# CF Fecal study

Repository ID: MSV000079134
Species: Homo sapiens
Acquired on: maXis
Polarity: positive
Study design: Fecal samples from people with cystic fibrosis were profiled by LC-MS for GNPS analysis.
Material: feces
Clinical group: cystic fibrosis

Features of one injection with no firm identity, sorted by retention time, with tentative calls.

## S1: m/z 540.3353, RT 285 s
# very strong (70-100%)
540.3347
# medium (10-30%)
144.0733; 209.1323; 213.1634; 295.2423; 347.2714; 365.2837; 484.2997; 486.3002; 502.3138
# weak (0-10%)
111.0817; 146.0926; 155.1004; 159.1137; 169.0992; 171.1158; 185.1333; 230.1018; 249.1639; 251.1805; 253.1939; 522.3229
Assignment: Best ion formula, uncertain: C29H50NO6S+. This spectrum alone may not be enough to confirm it. (p = 0.55).
Chance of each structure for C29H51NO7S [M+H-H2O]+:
  CC(CCCC(C)C1CCC2C3C(O)CC4CC(O)CCC4(C)C3CC(O)C12C)C(=O)NCCS(=O)(=O)O 0.12
  something else 0.88

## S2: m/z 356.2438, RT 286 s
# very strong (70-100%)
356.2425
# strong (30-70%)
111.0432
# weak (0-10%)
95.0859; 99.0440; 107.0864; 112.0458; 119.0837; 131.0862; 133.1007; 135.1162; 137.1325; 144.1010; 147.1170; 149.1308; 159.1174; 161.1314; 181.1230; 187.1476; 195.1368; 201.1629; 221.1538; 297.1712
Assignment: Best ion formula, uncertain: C19H34NO5+. (p = 0.59)

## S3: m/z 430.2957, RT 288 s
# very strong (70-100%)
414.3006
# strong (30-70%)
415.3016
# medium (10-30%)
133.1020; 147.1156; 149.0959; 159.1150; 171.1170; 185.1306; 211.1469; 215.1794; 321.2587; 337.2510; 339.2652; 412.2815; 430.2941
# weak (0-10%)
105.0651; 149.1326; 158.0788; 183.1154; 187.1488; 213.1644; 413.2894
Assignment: Composition C26H40NO4+; not identified further.

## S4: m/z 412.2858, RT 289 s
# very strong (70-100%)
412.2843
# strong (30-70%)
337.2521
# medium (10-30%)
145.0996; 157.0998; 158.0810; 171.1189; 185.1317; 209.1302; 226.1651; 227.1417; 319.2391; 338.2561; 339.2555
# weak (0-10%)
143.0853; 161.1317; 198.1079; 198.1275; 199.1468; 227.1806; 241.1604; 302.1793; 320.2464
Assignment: Composition C26H38NO3+; not identified further. May be an in-source fragment.

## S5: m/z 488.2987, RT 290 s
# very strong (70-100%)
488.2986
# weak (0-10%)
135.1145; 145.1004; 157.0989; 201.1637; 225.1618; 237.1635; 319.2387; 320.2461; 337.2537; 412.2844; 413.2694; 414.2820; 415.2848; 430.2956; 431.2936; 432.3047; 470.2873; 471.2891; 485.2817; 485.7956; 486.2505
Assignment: [M+Na]+ of C26H43NO6; probably glycocholic acid, CC(CCC(=O)NCC(=O)O)C1CCC2C3C(O)CC4CC(O)CCC4(C)C3CC(O)C12C or a near isomer. Class: Steroids and steroid derivatives. (p = 0.84).
Chance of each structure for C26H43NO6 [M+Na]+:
  CC(CCC(=O)NCC(=O)O)C1CCC2C3(O)CCC4CC(O)CCC4(C)C3CC(O)C12C 0.07
  glycocholic acid, CC(CCC(=O)NCC(=O)O)C1CCC2C3C(O)CC4CC(O)CCC4(C)C3CC(O)C12C 0.06
  CC(CCC(=O)NCC(=O)O)C1CCC2C3CC(O)C4CC(O)CCC4(C)C3CC(O)C12C 0.04
  something else 0.83

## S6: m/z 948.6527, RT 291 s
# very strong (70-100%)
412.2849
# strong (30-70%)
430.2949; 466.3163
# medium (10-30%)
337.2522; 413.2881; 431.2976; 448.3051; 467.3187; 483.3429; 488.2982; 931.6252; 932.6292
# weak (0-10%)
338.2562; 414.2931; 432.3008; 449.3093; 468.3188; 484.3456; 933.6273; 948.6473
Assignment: [2M+NH4]+ of C26H43NO6; probably glycocholic acid, CC(CCC(=O)NCC(=O)O)C1CCC2C3C(O)CC4CC(O)CCC4(C)C3CC(O)C12C or a near isomer. Class: Steroids and steroid derivatives. Another ion of the same compound would help confirm this. (p = 0.78)

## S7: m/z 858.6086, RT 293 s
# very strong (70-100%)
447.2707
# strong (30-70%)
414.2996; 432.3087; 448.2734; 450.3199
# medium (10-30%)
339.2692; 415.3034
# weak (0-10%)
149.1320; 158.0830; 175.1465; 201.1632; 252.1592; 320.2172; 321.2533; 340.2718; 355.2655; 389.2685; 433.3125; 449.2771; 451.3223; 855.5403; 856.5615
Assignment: Best ion formula, uncertain: C50H84NO10+. Another ion of the same compound would help confirm this. (p = 0.68)

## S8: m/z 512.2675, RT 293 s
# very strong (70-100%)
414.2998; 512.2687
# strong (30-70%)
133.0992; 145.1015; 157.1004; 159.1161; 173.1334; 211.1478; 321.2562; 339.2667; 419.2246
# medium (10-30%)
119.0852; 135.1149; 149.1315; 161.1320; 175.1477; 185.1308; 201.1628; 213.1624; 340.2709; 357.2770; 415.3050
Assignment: Best ion formula, uncertain: C26H42NO7S+. Class: Steroids and steroid derivatives. (p = 0.89).
Chance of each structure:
  CC(CCC(=O)NCC(=O)O)C1CCC2C3CC=C4CC(OS(=O)(=O)O)CCC4(C)C3CCC12C as [M+H]+ 0.15
  glycodeoxycholic acid 3-sulfate, CC(CCC(=O)NCC(=O)O)C1CCC2C3CCC4CC(OS(=O)(=O)O)CCC4(C)C3CC(O)C12C as [M+H-H2O]+ 0.08
  CC(CCC(=O)NCC(=O)O)C1CCC2C3C(O)CC4CC(OS(=O)(=O)O)CCC4(C)C3CCC12C as [M+H-H2O]+ 0.05
  something else 0.72

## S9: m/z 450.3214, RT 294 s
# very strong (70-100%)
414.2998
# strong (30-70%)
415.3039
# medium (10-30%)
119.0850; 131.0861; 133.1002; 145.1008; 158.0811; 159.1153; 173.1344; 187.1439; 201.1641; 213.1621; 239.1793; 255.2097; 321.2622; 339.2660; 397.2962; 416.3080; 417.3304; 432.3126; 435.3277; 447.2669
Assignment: Tentatively glycodeoxycholic acid, CC(CCC(=O)NCC(=O)O)C1CCC2C3CCC4CC(O)CCC4(C)C3CC(O)C12C (C26H43NO5, [M+H]+). Class: Steroids and steroid derivatives. (p = 0.58).
Chance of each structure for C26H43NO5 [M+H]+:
  glycodeoxycholic acid, CC(CCC(=O)NCC(=O)O)C1CCC2C3CCC4CC(O)CCC4(C)C3CC(O)C12C 0.58
  Glycohyodeoxycholic acid, CC(CCC(=O)NCC(=O)O)C1CCC2C3CC(O)C4CC(O)CCC4(C)C3CCC12C 0.05
  something else 0.37

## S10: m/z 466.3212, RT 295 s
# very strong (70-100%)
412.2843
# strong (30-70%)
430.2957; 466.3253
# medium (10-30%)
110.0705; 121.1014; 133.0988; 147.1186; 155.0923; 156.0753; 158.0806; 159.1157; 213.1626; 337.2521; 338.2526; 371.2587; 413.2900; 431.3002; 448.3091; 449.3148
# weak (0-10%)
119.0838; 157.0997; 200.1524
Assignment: Mass differences fit H2O to 448.3091. Small ions: 159.1157 C12H15+, 121.1014 C9H13+, 110.0705 C5H8N3+.

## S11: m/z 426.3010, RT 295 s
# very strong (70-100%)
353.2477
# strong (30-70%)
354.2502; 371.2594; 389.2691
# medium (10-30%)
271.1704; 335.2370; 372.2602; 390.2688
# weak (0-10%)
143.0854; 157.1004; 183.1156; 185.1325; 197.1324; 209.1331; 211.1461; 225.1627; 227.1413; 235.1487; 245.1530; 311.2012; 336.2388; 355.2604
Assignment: Best ion formula, uncertain: C27H40NO3+. (p = 0.80)

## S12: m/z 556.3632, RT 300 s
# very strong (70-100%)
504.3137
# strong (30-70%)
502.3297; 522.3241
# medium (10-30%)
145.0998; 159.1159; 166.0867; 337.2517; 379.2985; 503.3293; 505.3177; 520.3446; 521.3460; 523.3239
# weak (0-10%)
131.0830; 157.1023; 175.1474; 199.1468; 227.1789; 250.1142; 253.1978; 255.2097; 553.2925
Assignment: Composition C33H50NO6+; not identified further.

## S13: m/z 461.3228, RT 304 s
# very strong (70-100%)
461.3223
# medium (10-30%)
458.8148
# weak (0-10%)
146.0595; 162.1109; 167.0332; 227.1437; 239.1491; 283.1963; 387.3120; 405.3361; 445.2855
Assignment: Best ion formula, uncertain: C26H46NaO5+. Another ion of the same compound would help confirm this.

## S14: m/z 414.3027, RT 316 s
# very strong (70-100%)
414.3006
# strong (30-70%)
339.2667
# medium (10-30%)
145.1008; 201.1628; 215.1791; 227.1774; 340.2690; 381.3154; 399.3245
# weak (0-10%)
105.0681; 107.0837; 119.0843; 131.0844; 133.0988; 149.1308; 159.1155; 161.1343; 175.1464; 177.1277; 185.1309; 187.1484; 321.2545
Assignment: Composition C26H40NO3+; not identified further. May be an in-source fragment.

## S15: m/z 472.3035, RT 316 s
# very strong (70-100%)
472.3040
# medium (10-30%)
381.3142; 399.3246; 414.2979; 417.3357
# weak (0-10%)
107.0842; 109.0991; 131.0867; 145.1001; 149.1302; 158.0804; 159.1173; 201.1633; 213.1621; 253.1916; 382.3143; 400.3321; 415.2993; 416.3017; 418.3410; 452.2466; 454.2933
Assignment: Composition C26H43NNaO5+; not identified further. Another ion of the same compound would help confirm this.

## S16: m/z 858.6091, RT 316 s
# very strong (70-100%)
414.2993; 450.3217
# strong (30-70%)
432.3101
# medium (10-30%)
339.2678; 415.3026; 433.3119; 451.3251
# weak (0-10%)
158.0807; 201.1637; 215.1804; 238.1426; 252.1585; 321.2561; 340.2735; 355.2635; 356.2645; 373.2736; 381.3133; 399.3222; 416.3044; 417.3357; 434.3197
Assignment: Best ion formula, uncertain: C50H84NO10+. Another ion of the same compound would help confirm this. (p = 0.65)

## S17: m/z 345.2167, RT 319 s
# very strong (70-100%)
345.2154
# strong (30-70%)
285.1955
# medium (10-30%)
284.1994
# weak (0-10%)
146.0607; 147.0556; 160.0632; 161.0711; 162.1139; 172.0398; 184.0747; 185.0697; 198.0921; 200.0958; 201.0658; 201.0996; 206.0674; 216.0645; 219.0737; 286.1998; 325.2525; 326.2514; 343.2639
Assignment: Ion C20H29N2O3+, likely [M+H]+ of C20H28N2O3; structure open. (p = 0.81)

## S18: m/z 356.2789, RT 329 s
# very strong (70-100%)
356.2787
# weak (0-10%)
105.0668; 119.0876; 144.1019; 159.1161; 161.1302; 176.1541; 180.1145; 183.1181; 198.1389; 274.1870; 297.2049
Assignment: Best ion formula, uncertain: C20H38NO4+.

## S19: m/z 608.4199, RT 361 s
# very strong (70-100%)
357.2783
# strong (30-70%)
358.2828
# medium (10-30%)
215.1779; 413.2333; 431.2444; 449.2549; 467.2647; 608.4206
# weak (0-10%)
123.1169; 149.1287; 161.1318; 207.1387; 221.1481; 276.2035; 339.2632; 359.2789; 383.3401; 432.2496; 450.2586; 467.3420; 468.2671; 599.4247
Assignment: Small ions: 161.1318 C12H17+, 123.1169 C9H15+.

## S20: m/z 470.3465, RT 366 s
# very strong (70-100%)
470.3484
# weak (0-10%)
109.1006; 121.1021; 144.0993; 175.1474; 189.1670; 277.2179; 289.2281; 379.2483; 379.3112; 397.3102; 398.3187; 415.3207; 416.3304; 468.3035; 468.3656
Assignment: Best ion formula, uncertain: C26H48NO6+. This scan alone may not settle the call.

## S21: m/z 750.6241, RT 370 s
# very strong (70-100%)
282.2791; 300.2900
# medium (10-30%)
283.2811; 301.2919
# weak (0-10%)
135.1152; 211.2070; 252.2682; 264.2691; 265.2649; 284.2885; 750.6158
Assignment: Tentative formulas, best first: C45H84NO7+ 0.45.

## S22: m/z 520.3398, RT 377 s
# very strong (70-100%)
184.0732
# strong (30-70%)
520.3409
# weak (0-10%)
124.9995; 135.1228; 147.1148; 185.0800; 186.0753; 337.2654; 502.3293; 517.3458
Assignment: Ion C26H51NO7P+, likely [M+H]+ of C26H50NO7P; structure open. Class: Glycerophospholipids. (p = 0.95)
